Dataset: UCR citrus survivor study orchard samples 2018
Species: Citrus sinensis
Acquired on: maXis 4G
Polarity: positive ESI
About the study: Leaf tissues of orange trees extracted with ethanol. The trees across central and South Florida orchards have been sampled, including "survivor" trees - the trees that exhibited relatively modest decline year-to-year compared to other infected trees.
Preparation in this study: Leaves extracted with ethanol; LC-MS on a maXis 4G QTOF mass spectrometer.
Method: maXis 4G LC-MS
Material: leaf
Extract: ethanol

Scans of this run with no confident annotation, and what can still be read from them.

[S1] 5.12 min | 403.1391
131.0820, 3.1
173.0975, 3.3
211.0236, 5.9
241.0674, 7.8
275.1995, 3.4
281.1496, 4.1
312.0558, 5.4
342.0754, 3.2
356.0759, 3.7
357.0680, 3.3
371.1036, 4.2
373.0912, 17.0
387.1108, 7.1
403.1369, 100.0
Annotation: Ion formula C21H23O8+; adduct and structure open. This scan alone may not settle the call.

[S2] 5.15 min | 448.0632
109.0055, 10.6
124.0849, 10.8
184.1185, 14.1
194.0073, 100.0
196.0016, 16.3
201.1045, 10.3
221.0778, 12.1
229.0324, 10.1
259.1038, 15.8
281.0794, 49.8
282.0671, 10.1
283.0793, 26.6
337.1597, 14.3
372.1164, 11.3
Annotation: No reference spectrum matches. Formula: undetermined.

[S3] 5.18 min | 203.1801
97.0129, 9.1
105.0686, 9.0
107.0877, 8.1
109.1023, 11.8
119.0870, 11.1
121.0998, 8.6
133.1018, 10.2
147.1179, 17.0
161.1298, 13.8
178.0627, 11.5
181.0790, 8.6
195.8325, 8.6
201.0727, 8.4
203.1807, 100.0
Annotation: Tentative composition C15H23+.

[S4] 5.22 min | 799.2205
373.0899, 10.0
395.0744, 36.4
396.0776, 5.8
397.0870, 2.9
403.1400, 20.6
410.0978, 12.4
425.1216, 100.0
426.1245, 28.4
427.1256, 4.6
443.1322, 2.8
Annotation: Fragments: 403.1400 C21H23O8+, 395.0744 C19H16NaO8+, 373.0899 C17H18NaO8+. Tentative composition C40H40NaO16+.

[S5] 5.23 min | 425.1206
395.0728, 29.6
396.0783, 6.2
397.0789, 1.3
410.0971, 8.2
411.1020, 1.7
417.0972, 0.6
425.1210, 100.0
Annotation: [M+Na]+ of C21H22O8, probably Nobiletin, COc1ccc(-c2cc(=O)c3c(OC)c(OC)c(OC)c(OC)c3o2)cc1OC. Likely class: Flavonoids.
Structure candidates for C21H22O8 [M+Na]+, most likely first: 72% Nobiletin, COc1ccc(-c2cc(=O)c3c(OC)c(OC)c(OC)c(OC)c3o2)cc1OC | 28% not listed

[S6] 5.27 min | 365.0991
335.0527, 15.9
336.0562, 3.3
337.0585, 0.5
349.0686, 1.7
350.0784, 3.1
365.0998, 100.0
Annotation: Fragment formulas: 349.0686 C18H14NaO6+, 335.0527 C17H12NaO6+. [M+Na]+ of C19H18O6; a weak lead is 6-Demethoxytangeretin, COc1ccc(-c2cc(=O)c3c(OC)cc(OC)c(OC)c3o2)cc1 or something close to it. Likely class: Flavonoids.
Structure candidates for C19H18O6 [M+Na]+, most likely first: 30% Scutellarein tetramethyl ether, COc1ccc(-c2cc(=O)c3c(OC)c(OC)c(OC)cc3o2)cc1 | 7% 6-Demethoxytangeretin, COc1ccc(-c2cc(=O)c3c(OC)cc(OC)c(OC)c3o2)cc1 | 63% not listed

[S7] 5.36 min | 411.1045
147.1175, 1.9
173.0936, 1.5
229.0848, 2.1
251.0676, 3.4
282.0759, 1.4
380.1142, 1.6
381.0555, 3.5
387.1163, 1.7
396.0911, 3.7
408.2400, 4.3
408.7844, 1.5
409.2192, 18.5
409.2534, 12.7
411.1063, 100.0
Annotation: Main product ions: 251.0676 C14H12NaO3+, 147.1175 C11H15+. Tentative composition C20H20NaO8+.

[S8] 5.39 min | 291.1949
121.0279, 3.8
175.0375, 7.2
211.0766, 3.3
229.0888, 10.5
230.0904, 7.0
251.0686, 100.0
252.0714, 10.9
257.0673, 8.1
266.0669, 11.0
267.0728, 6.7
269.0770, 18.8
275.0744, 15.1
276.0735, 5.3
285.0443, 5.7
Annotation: Tentative composition C18H27O3+. This scan alone may not settle the call. Some main peaks are unassigned, so the spectrum may be mixed.

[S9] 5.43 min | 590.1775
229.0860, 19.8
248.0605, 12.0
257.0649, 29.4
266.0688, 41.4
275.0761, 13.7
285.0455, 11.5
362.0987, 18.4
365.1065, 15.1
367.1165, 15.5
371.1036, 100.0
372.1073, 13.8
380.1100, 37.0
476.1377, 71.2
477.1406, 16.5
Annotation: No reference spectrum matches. Tentative formulas, best first: C30H28N3O10+ 0.15.

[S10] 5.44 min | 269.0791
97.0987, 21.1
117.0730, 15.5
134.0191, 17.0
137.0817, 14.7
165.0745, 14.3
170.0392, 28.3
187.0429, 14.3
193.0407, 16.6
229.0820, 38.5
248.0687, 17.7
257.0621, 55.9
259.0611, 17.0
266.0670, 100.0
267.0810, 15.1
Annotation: Tentative composition C14H14NaO4+. This scan alone may not settle the call. Some main peaks are unassigned, so the spectrum may be mixed.

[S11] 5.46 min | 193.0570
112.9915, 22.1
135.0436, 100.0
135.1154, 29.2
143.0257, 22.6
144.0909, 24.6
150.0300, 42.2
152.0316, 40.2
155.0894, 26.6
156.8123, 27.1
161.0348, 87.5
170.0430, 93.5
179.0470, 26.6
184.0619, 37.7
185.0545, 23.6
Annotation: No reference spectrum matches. Formula: undetermined.

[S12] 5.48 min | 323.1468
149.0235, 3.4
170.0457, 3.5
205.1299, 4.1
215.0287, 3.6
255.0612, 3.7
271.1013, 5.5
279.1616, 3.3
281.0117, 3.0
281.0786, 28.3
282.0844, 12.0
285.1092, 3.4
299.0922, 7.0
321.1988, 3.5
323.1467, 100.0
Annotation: Ion formula C15H24NaO6+; adduct and structure open. This ion alone may not settle the call.

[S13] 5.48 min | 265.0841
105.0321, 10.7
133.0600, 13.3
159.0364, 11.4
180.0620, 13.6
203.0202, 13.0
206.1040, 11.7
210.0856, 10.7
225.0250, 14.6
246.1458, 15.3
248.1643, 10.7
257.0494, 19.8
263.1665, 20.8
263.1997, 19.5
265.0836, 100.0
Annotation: Ion formula C15H14NaO3+; adduct and structure open. This ion alone may not settle the call. Some main peaks are unassigned, so the spectrum may be mixed.

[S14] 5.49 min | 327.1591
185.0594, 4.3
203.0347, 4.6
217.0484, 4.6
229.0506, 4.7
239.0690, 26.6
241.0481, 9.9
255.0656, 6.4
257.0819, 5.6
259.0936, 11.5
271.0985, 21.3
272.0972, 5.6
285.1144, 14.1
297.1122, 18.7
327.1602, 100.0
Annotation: Tentative composition C20H23O4+. The call may need more than this one scan.

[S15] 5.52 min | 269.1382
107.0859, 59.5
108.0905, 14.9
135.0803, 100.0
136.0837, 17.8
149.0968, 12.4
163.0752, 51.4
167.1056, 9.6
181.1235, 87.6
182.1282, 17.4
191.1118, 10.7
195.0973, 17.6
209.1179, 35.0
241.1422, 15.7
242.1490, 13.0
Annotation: Tentative composition C14H21O5+. This scan alone may not settle the call.

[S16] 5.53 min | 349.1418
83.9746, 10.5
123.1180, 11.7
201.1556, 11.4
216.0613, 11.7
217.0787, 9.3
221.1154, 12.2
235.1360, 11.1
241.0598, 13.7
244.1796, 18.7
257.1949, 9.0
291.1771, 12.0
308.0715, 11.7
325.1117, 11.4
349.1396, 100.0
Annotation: Tentative composition C20H22NaO4+. This scan alone may not settle the call.

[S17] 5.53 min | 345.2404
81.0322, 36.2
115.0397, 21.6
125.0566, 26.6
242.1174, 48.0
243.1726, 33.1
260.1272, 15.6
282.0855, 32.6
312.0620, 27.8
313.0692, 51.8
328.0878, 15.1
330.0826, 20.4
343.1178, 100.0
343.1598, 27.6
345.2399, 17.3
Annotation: Ion formula C20H34NaO3+; adduct and structure open. This scan alone may not settle the call. Some main peaks are unassigned, so the spectrum may be mixed.

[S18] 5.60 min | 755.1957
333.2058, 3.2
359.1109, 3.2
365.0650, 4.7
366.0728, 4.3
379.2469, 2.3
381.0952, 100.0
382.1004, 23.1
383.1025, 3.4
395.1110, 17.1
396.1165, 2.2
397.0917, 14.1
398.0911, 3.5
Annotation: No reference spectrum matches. Tentative formulas, best first: C33H40O18P+ 0.45; C38H36NaO15+ 0.33.

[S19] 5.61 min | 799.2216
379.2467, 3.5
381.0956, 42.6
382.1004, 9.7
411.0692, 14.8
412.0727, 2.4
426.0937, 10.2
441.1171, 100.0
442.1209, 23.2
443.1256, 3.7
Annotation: Tentative composition C40H40NaO16+.

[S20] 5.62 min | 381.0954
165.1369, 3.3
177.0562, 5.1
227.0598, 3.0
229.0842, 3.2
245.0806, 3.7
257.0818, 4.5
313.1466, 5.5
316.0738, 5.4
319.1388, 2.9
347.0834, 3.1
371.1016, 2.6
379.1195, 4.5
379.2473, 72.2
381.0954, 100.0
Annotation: Tentative composition C19H18NaO7+. This scan alone may not settle the call.

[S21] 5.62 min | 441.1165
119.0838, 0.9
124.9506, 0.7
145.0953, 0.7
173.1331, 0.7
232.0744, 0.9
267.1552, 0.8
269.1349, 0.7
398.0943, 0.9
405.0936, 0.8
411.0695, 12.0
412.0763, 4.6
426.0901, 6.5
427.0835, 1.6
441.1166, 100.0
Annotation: Fragments: 411.0695 C19H16NaO9+, 173.1331 C13H17+. Ion C21H22NaO9+, likely [M+Na]+ of C21H22O9; structure open. Likely class: Flavonoids.

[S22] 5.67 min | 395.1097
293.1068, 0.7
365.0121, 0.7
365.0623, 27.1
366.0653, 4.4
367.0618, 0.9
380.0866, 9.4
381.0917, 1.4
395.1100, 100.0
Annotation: [M+Na]+ of C20H20O7; probably Tangeritin, COc1ccc(-c2cc(=O)c3c(OC)c(OC)c(OC)c(OC)c3o2)cc1 or a near isomer. Likely class: Flavonoids.
Structure candidates for C20H20O7 [M+Na]+, most likely first: 40% Tangeritin, COc1ccc(-c2cc(=O)c3c(OC)c(OC)c(OC)c(OC)c3o2)cc1 | 5% 5,6,7,8-tetramethoxy-2-(2-methoxyphenyl)chromen-4-one, COc1ccccc1-c1cc(=O)c2c(OC)c(OC)c(OC)c(OC)c2o1 | 4% Sinensetin, COc1ccc(-c2cc(=O)c3c(OC)c(OC)c(OC)cc3o2)cc1OC | 51% not listed

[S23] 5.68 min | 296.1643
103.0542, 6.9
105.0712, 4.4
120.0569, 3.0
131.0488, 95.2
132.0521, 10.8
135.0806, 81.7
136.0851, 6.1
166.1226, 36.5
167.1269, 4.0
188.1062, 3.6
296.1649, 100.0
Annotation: Fragments: 166.1226 C10H16NO+, 135.0806 C9H11O+, 131.0488 C9H7O+, 103.0542 C8H7+. [M+H]+ of C19H21NO2, probably Herclavine, COc1ccc(CCN(C)C(=O)C=Cc2ccccc2)cc1. Likely class: Cinnamic acids and derivatives.
Structure candidates for C19H21NO2 [M+H]+, most likely first: 77% Herclavine, COc1ccc(CCN(C)C(=O)C=Cc2ccccc2)cc1 | 23% not listed

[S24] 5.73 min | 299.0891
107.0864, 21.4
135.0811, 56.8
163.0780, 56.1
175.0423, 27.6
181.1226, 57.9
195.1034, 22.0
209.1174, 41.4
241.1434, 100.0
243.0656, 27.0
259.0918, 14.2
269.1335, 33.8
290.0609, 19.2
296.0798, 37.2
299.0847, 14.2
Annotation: Tentative composition C15H16NaO5+. This scan alone may not settle the call. Some main peaks are unassigned, so the spectrum may be mixed.

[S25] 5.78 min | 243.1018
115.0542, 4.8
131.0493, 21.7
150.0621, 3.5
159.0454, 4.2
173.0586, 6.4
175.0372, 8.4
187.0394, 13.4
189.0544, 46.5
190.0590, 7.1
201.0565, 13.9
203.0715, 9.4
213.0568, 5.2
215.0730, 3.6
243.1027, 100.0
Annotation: Ion formula C15H15O3+; adduct and structure open. This scan alone may not settle the call.

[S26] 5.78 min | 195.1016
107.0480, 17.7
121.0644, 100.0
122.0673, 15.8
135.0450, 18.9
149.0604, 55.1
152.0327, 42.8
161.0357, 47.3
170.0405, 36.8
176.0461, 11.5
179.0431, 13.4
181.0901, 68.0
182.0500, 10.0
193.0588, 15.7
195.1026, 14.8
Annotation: Assigned ions: 149.0604 C9H9O2+, 121.0644 C8H9O+. Ion C11H15O3+, likely [M+H]+ of C11H14O3; structure open. Some main peaks are unassigned, so the spectrum may be mixed.

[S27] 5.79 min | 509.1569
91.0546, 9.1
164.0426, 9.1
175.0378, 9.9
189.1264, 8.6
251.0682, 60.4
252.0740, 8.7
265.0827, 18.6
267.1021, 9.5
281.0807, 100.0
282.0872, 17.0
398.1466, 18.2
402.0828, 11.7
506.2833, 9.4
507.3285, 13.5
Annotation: Ion C29H26NaO7+, likely [M+Na]+ of C29H26O7; structure open. This scan alone may not settle the call.

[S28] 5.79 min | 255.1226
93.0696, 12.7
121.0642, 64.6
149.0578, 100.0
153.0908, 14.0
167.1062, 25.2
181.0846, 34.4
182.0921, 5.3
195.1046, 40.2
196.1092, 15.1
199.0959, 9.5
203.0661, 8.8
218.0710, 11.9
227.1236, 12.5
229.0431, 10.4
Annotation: Fragments: 167.1062 C10H15O2+, 121.0642 C8H9O+. Tentative composition C13H19O5+. Some main peaks are unassigned, so the spectrum may be mixed.

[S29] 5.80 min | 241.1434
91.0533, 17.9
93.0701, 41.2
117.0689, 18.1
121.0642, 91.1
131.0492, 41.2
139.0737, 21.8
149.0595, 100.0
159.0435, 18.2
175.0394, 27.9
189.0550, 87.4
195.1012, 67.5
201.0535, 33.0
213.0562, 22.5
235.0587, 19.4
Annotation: Peaks explained: 195.1012 C11H15O3+, 121.0642 C8H9O+, 93.0701 C7H9+. Tentative composition C13H21O4+. Some main peaks are unassigned, so the spectrum may be mixed.
